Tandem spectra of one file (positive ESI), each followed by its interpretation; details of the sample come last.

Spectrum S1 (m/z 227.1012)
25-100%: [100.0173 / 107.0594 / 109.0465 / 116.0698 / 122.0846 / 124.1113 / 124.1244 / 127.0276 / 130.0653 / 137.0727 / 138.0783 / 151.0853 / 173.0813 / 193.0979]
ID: Tentative formulas, best first: C10H15N2O4+ (score 0.23, explains 69%). By mass alone: 116.0698 C5H10NO2+. Eluted at 106 s. Energy setting: 15.

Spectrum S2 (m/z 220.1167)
25-100%: [103.0530 [C8H7+] / 104.0502 [C7H6N+] / 120.0818 [C8H10N+] / 124.0748 [C7H10NO+] / 130.0654 [C9H8N+] / 132.0437 [C8H6NO+] / 158.0603]
5-25%: [115.0549 / 118.0630 / 124.0383 [C6H6NO2+] / 131.0701 / 161.9956 / 203.0580 / 203.0811]
ID: [M+H]+ of C9H17NO5, probably pantothenic acid, CC(C)(CO)C(O)C(=O)NCCC(=O)O. A better scan would help confirm this. Eluted at 110 s. Energy setting: 15.
Possible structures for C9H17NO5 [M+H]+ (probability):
  0.75 pantothenic acid, CC(C)(CO)C(O)C(=O)NCCC(=O)O
  0.03 3-[(2,4-dihydroxy-4-methylpentanoyl)amino]propanoic acid, CC(C)(O)CC(O)C(=O)NCCC(=O)O
  0.22 something else

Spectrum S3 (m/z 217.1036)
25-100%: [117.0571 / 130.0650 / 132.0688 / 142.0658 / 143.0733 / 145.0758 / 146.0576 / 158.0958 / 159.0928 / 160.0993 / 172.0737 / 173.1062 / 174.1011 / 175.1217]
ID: Not annotated. Eluted at 112 s. Energy setting: 15.

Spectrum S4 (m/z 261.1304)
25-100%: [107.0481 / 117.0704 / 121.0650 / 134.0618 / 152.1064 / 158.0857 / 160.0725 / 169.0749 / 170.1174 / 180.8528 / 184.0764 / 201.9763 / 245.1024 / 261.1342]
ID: By mass alone: 117.0704 C9H9+. Eluted at 118 s. Energy setting: 15.

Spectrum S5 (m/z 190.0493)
25-100%: [116.0492 [C8H6N+] / 144.0440 [C9H6NO+]]
5-25%: [117.0517 / 145.0472 / 162.0543 [C9H8NO2+]]
ID: [M+H]+ of C10H7NO3, probably Kynurenic acid, O=C(O)c1cc(=O)c2ccccc2[nH]1. Class: Quinolines and derivatives. Eluted at 120 s. Energy setting: 15.
Possible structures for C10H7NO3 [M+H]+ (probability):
  0.89 Kynurenic acid, O=C(O)c1cc(=O)c2ccccc2[nH]1
  0.11 something else

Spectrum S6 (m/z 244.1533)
25-100%: [118.0644 [C8H8N+] / 128.0498 [C9H6N+] / 144.0804 [C10H10N+] / 146.0594 [C9H8NO+] / 188.0693]
5-25%: [119.0680 / 120.0785 / 131.0800 / 143.0713 [C7H11O3+] / 169.0609 / 179.0026 / 186.0494 / 197.0598 / 200.1084]
ID: Best ion formula, uncertain: C12H22NO4+. A better scan would help confirm this. Eluted at 125 s. Energy setting: 15.

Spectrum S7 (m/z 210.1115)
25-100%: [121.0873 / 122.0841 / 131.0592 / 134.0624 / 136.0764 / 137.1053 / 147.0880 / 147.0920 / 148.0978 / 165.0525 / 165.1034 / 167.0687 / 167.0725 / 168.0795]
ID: Best ion formula, uncertain: C11H16NO3+. A better scan would help confirm this. Much of the strong signal is not assigned to this ion. Eluted at 127 s. Energy setting: 15.

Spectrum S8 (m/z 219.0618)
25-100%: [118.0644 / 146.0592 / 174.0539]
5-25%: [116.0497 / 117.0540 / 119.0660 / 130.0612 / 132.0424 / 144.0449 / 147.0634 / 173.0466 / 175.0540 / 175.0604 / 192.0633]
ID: Best ion formula, uncertain: C10H12NaO4+. May be an in-source fragment. Much of the strong signal is not assigned to this ion. Eluted at 135 s. Energy setting: 15.

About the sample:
Acquired on: Waters SYNAPT G2-S
